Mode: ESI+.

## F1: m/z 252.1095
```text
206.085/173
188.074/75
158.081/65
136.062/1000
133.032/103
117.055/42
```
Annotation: Fragment formulas: 158.081 C7H12NO3+, 136.062 C5H6N5+, 117.055 C5H9O3+. [M+H]+ of C10H13N5O3; best candidate, uncertain: Deoxyadenosine, Nc1ncnc2c1ncn2C1CC(O)C(CO)O1. Likely class: Purine nucleosides. Retention time: 21 s.
Structure candidates for C10H13N5O3 [M+H]+, most likely first: Deoxyadenosine, Nc1ncnc2c1ncn2C1CC(O)C(CO)O1: 0.52 | not listed: 0.48

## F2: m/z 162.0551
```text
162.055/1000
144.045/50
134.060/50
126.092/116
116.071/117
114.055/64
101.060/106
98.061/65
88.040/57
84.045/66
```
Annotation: Losses from the precursor: H2O to 144.045, CO to 134.060. Fragment formulas: 144.045 C9H6NO+, 134.060 C8H8NO+. C9H8NO2+; most likely C9H7NO2 as [M+H]+. No structure assigned. Retention time: 22 s.

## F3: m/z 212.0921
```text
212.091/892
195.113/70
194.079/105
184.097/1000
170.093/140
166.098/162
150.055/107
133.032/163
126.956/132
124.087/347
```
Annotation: Losses from the precursor: CO to 184.097. Small ions: 170.093 C7H12N3O2+, 166.098 C8H12N3O+. No formula scored well. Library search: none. Retention time: 22 s.

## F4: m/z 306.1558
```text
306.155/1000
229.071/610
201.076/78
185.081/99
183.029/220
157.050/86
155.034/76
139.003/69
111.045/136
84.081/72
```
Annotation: Small ions: 157.050 C7H9O4+, 111.045 C6H7O2+. No formula scored well. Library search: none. Retention time: 21 s.

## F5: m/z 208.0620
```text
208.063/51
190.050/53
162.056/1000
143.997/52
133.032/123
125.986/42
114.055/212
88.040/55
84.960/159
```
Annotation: Probably not a sample metabolite as such: calcium adduct ion, CaC7H12N4O+. Retention time: 22 s.

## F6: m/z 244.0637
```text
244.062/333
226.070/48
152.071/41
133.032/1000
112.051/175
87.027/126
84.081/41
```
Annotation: Ranked ion formulas (unconfirmed): C10H14NO4S+, score 0.72. The first would be C10H13NO4S as [M+H]+. Assuming C10H14NO4S+: fragment formulas: 152.071 C8H10NO2+, 133.032 C5H9O2S+, 87.027 C4H7S+, 84.081 C5H10N+. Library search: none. Retention time: 22 s.

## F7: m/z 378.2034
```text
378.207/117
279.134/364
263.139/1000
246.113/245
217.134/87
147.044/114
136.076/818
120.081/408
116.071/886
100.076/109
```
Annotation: Assigned ions: 279.134 C14H19N2O4+, 263.139 C14H19N2O3+, 246.113 C14H16NO3+, 136.076 C8H10NO+, 120.081 C8H10N+, 116.071 C5H10NO2+. [M+H]+ of C19H27N3O5; a weak lead is Val-Tyr-Pro, CC(C)C(N)C(=O)NC(Cc1ccc(O)cc1)C(=O)N1CCCC1C(=O)O or something close to it. Retention time: 19 s.
Structure candidates for C19H27N3O5 [M+H]+, most likely first: Val-Tyr-Pro, CC(C)C(N)C(=O)NC(Cc1ccc(O)cc1)C(=O)N1CCCC1C(=O)O: 0.13 | NCCCCC(=O)NC(Cc1ccc(O)cc1)C(=O)N1CCCC1C(=O)O (in silico): 0.11 | Tyr-Val-Pro, CC(C)C(NC(=O)C(N)Cc1ccc(O)cc1)C(=O)N1CCCC1C(=O)O: 0.07 | not listed: 0.69

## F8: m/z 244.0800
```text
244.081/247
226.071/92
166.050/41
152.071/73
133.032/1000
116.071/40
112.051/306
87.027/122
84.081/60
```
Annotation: Best ion formula, uncertain: C8H15NNaO6+. A better scan would help confirm this. Some main peaks are unassigned, so the spectrum may be mixed. Retention time: 21 s.

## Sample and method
Organism or sample type: Mus musculus
Mass spectrometer: Q Exactive
Sample metadata: method: C18 reverse phase, ESI positive, Q Exactive, microflow; treatment: normal diet (control); material: feces; diet phase: returned to normal diet; extract: methanol-water (4:1); time: day 12; health: healthy
Title: 09182020 Mouse diet study microflow
Repository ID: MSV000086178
